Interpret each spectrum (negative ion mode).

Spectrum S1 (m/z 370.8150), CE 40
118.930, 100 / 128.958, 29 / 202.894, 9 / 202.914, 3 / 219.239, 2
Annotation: Reads as inorganic or metal-containing ion. (p = 0.80). tR 1.3 min.

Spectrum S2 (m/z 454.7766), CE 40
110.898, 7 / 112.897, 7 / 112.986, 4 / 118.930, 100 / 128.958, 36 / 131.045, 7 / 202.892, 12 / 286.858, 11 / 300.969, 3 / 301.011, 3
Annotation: Reads as inorganic or metal-containing ion. (p = 0.80). tR 1.3 min.

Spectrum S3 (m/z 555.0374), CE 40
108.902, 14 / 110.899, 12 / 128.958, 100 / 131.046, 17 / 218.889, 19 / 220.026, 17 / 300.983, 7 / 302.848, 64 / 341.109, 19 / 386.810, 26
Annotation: Reads as inorganic or metal-containing ion. (p = 0.80). tR 1.2 min.

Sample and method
Organism: Triticum aestivum
Acquired on: Thermo Q Exactive HF-X Orbitrap
Run details: method: negative polarity, C18; extract: 80% methanol; strain: Zhoumai 22; material: grain; sample source: wheat grains; chromatography: Reversed phase; Thermo Hypersil GOLD C18 (100 x 2.1mm, 1.9um)
Data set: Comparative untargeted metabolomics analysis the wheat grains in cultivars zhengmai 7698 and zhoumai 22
